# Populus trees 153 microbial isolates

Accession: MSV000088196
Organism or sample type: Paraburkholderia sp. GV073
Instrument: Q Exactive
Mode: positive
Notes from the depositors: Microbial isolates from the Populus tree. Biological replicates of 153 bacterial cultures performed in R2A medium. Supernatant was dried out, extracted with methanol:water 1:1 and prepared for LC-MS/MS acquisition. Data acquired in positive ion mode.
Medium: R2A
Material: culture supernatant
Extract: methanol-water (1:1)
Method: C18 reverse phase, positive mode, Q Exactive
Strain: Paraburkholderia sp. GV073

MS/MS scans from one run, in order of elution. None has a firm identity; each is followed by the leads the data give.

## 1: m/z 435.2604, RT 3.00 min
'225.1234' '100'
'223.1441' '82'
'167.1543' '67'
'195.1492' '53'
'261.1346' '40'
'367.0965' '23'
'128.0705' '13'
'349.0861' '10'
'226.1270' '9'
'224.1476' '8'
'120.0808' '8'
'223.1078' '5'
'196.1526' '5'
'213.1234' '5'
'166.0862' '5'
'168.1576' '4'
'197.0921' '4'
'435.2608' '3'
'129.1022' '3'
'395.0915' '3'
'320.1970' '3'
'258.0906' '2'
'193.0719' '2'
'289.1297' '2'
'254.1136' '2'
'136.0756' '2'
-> Ion C22H35N4O5+, likely [M+H]+ of C22H34N4O5; structure open.
Fragment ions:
  120.0808 = C8H10N+
  128.0705 = C6H10NO2+
  166.0862 = C9H12NO2+
  167.1543 = C10H19N2+
  195.1492 = C11H19N2O+
  213.1234 = C10H17N2O3+
  223.1078 = C11H15N2O3+
  223.1441 = C12H19N2O2+
  225.1234 = C11H17N2O3+
  261.1346 = C13H17N4O2+ loss of C9H18O3
  435.2608 = C22H35N4O5+ (precursor)

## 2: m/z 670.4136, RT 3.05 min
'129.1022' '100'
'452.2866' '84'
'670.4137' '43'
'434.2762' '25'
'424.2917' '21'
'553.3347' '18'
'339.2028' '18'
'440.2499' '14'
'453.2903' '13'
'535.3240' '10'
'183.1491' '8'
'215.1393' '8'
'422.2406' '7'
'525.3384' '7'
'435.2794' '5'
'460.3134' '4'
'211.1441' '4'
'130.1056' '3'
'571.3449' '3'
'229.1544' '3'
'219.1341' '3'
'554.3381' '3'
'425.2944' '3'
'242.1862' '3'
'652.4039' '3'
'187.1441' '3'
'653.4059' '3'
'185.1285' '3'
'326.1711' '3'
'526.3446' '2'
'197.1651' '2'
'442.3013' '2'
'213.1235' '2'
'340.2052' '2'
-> Ion C31H56N7O9+, likely [M+H]+ of C31H55N7O9; structure open.
Fragment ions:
  183.1491 = C10H19N2O+
  215.1393 = C10H19N2O3+
  422.2406 = C20H32N5O5+
  440.2499 = C20H34N5O6+
  525.3384 = C25H45N6O6+ loss of C6H11NO3
  535.3240 = C26H43N6O6+ loss of C5H13NO3
  553.3347 = C26H45N6O7+ loss of C5H11NO2
  670.4137 = C31H56N7O9+ (precursor)

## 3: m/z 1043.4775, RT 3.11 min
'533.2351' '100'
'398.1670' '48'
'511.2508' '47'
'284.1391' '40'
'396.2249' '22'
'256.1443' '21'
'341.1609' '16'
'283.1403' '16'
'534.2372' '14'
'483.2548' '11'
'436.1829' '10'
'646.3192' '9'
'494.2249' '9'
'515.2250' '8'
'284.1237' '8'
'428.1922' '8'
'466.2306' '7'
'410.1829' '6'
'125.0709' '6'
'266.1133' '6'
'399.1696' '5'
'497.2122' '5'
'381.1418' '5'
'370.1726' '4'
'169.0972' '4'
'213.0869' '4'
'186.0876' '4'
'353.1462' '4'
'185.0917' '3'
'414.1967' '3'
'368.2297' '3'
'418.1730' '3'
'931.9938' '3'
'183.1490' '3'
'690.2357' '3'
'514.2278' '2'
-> Tentative composition C50H71N6O18+. Another ion of the same compound would help confirm this.
Fragment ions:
  125.0709 = C6H9N2O+
  169.0972 = C8H13N2O2+
  256.1443 = C15H18N3O+
  266.1133 = C12H16N3O4+
  283.1403 = C12H19N4O4+
  284.1237 = C12H18N3O5+
  284.1391 = C16H18N3O2+
  370.1726 = C15H24N5O6+
  381.1418 = C16H21N4O7+
  396.2249 = C18H30N5O5+
  466.2306 = C21H32N5O7+
  646.3192 = C29H48N3O13+

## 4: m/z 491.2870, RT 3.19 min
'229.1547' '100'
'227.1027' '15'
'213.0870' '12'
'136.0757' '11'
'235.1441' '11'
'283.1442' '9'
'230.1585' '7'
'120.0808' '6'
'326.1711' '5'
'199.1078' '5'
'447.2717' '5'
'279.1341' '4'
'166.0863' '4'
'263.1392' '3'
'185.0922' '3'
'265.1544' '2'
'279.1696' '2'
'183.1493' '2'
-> Ion C25H39N4O6+, likely [M+H]+ of C25H38N4O6; structure open.
Fragment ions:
  120.0808 = C8H10N+
  136.0757 = C8H10NO+
  199.1078 = C9H15N2O3+
  213.0870 = C9H13N2O4+
  227.1027 = C10H15N2O4+
  229.1547 = C11H21N2O3+
  235.1441 = C13H19N2O2+
  283.1442 = C17H19N2O2+
  326.1711 = C15H24N3O5+ loss of C10H15NO

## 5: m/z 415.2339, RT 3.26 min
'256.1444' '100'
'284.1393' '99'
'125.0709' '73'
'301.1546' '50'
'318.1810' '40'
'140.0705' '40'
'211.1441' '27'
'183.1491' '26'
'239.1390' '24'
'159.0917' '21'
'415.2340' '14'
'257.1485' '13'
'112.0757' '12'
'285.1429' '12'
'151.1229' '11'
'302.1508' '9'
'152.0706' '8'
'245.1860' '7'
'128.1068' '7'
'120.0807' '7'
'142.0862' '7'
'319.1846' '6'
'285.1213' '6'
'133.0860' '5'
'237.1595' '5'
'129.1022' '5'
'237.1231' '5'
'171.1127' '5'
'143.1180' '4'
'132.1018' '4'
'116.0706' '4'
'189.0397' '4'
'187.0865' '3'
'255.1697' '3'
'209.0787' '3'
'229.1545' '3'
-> Tentatively CCC(C)C(NC(=O)C(Cc1c[nH]c2ccccc12)NC(=O)C1CCCN1)C(=O)O or a related isomer (C22H30N4O4, [M+H]+). Likely class: Carboxylic acids and derivatives.
Fragment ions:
  112.0757 = C6H10NO+
  120.0807 = C8H10N+
  125.0709 = C6H9N2O+
  128.1068 = C7H14NO+
  132.1018 = C6H14NO2+
  140.0705 = C7H10NO2+
  142.0862 = C7H12NO2+
  143.1180 = C7H15N2O+
  151.1229 = C9H15N2+
  152.0706 = C8H10NO2+
  159.0917 = C10H11N2+
  171.1127 = C8H15N2O2+
  183.1491 = C10H19N2O+
  211.1441 = C11H19N2O2+
  237.1231 = C12H17N2O3+ loss of C10H14N2O
  237.1595 = C13H21N2O2+ loss of C9H10N2O2
  239.1390 = C12H19N2O3+ loss of C10H12N2O
  245.1860 = C12H25N2O3+ loss of C10H6N2O
  256.1444 = C15H18N3O+ loss of C7H13NO3
  284.1393 = C16H18N3O2+ loss of C6H13NO2
  301.1546 = C17H21N2O3+ loss of C5H10N2O
  302.1508 = C16H20N3O3+ loss of C6H11NO
  318.1810 = C17H24N3O3+ loss of C5H7NO
  415.2340 = C22H31N4O4+ (precursor)

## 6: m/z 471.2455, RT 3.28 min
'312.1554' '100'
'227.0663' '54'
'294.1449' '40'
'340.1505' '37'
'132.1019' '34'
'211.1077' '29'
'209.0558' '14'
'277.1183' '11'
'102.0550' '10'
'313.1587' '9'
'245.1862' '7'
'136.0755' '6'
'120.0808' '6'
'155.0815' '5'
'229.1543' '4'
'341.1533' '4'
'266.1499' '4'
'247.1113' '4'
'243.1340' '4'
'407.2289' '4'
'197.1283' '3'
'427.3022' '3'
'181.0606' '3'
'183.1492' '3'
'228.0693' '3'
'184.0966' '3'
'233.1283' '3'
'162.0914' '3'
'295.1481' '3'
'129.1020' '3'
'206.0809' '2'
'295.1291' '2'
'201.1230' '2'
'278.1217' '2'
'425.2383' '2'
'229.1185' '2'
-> Tentative composition C21H35N4O8+.
Fragment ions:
  102.0550 = C4H8NO2+
  120.0808 = C8H10N+
  132.1019 = C6H14NO2+
  136.0755 = C8H10NO+
  155.0815 = C7H11N2O2+
  209.0558 = C9H9N2O4+
  211.1077 = C10H15N2O3+
  227.0663 = C9H11N2O5+
  229.1543 = C11H21N2O3+
  245.1862 = C12H25N2O3+
  247.1113 = C18H15O+
  266.1499 = C13H20N3O3+
  277.1183 = C14H17N2O4+ loss of C7H18N2O4
  294.1449 = C14H20N3O4+ loss of C7H15NO4
  312.1554 = C14H22N3O5+ loss of C7H13NO3
  340.1505 = C15H22N3O6+ loss of C6H13NO2

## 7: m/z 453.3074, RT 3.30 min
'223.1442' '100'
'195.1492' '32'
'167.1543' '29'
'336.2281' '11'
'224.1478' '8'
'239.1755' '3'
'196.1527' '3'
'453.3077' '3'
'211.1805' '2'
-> Ion C23H41N4O5+, likely [M+H]+ of C23H40N4O5; structure open.
Fragment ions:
  167.1543 = C10H19N2+
  195.1492 = C11H19N2O+
  223.1442 = C12H19N2O2+
  336.2281 = C18H30N3O3+ loss of C5H11NO2
  453.3077 = C23H41N4O5+ (precursor)

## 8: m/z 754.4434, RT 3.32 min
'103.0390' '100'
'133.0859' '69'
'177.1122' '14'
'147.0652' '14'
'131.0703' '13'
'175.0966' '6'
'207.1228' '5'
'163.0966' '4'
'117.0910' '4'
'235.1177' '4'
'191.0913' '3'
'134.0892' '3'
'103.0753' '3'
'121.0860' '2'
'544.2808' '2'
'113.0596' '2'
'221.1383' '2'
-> Ion C32H68NO18+, likely [M+NH4]+ of C32H64O18; structure open.
Fragment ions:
  103.0390 = C4H7O3+
  117.0910 = C6H13O2+
  131.0703 = C6H11O3+
  133.0859 = C6H13O3+
  147.0652 = C6H11O4+
  163.0966 = C7H15O4+
  175.0966 = C8H15O4+
  177.1122 = C8H17O4+
  207.1228 = C9H19O5+
  235.1177 = C10H19O6+

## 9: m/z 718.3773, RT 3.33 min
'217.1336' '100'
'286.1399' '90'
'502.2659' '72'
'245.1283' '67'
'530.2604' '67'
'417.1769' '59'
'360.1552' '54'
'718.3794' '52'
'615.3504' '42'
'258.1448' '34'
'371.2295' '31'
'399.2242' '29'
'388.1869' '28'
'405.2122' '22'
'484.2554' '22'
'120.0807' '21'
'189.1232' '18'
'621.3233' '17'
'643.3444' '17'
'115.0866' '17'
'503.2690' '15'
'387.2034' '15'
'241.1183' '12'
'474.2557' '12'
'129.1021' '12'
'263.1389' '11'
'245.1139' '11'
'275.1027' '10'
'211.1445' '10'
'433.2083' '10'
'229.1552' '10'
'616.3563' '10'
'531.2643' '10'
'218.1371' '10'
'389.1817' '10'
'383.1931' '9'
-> Precursor loses C2H5NO2 to 643.3444. By mass alone: 120.0807 C8H10N+, 115.0866 C5H11N2O+. Formula: undetermined. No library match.

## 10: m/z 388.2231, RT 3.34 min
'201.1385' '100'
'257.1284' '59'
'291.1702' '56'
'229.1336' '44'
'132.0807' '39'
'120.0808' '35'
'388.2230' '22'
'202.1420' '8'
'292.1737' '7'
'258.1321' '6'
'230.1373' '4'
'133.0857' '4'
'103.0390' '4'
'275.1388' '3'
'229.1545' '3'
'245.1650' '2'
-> Ion C21H30N3O4+, likely [M+H]+ of C21H29N3O4; structure open. Likely class: Carboxylic acids and derivatives.
Fragment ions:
  120.0808 = C8H10N+
  132.0807 = C9H10N+
  201.1385 = C13H17N2+ loss of C8H13NO4
  229.1336 = C14H17N2O+ loss of C7H13NO3
  257.1284 = C15H17N2O2+ loss of C6H13NO2
  291.1702 = C16H23N2O3+ loss of C5H7NO
  388.2230 = C21H30N3O4+ (precursor)

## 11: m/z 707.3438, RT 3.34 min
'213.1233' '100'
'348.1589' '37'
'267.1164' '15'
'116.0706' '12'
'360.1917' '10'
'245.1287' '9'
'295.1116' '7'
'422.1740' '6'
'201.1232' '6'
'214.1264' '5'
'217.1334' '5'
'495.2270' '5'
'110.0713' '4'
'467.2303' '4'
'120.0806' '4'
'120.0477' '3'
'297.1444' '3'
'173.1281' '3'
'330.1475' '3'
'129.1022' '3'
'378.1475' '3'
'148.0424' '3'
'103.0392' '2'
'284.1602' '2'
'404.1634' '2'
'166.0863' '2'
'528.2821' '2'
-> Ion C33H51N6O9S+, likely [M+H]+ of C33H50N6O9S; structure open. Likely class: Polypeptides.
Structure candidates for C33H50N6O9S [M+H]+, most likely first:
  CC(C)C(NC(=O)C(N)C(C)O)C(=O)NC(CCS(C)=O)C(=O)NC(Cc1ccccc1)C(=O)N1CCCC1C(=O)N1CCCC1C(=O)O (in silico) 11%
  other 89%
Fragment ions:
  110.0713 = C5H8N3+
  116.0706 = C5H10NO2+
  201.1232 = C9H17N2O3+
  213.1233 = C10H17N2O3+
  217.1334 = C13H17N2O+
  245.1287 = C14H17N2O2+
  422.1740 = C20H28N3O5S+

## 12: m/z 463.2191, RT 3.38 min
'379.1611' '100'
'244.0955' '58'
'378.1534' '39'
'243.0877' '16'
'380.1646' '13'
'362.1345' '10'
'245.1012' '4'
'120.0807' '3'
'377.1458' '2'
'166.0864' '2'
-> Formula candidates: C22H31N4O7+, score 0.30. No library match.

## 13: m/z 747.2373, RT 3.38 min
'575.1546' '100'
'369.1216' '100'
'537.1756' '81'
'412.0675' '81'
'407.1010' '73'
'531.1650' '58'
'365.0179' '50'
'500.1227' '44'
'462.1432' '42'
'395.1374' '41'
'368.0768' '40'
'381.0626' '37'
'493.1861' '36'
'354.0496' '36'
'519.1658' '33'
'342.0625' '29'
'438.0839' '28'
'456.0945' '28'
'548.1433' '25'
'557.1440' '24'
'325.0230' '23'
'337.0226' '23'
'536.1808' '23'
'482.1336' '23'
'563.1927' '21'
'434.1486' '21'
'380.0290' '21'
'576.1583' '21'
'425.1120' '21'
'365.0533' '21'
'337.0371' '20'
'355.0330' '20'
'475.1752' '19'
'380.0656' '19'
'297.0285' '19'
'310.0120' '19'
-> Formula candidates: C36H40N2NaO14+, score 0.11. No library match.

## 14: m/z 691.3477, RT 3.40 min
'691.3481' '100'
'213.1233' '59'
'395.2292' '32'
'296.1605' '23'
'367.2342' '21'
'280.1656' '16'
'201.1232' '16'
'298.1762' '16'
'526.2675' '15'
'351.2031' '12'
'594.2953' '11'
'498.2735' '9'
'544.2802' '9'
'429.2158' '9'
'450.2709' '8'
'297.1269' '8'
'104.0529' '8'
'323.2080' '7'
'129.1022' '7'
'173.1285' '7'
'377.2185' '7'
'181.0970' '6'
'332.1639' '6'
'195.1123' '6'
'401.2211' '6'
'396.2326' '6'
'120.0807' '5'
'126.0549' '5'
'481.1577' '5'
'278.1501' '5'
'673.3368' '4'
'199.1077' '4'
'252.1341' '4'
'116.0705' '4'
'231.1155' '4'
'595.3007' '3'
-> Tentative composition C33H51N6O8S+.
Fragment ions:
  104.0529 = C4H10NS+
  116.0705 = C5H10NO2+
  120.0807 = C8H10N+
  126.0549 = C6H8NO2+
  173.1285 = C8H17N2O2+
  181.0970 = C9H13N2O2+
  195.1123 = C10H15N2O2+
  199.1077 = C9H15N2O3+
  201.1232 = C9H17N2O3+
  213.1233 = C10H17N2O3+
  231.1155 = C10H19N2O2S+
  252.1341 = C12H18N3O3+
  278.1501 = C14H20N3O3+
  280.1656 = C14H22N3O3+
  296.1605 = C14H22N3O4+
  298.1762 = C14H24N3O4+
  395.2292 = C19H31N4O5+
  429.2158 = C19H33N4O5S+
  450.2709 = C22H36N5O5+
  526.2675 = C27H36N5O6+ loss of C6H15NO2S
  594.2953 = C28H44N5O7S+ loss of C5H7NO
  673.3368 = C33H49N6O7S+ loss of H2O
  691.3481 = C33H51N6O8S+ (precursor)

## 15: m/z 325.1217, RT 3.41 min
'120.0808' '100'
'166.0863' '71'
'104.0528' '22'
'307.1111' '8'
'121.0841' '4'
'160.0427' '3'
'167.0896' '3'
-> [M+H]+ of C15H20N2O4S; probably N-formylmethionylphenylalanine, CSCCC(NC=O)C(=O)NC(Cc1ccccc1)C(=O)O or a near isomer.
Structure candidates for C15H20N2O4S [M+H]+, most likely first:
  N-formylmethionylphenylalanine, CSCCC(NC=O)C(=O)NC(Cc1ccccc1)C(=O)O 75%
  other 25%
Fragment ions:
  104.0528 = C4H10NS+
  120.0808 = C8H10N+
  166.0863 = C9H12NO2+ loss of C6H9NO2S
  307.1111 = C15H19N2O3S+ loss of H2O
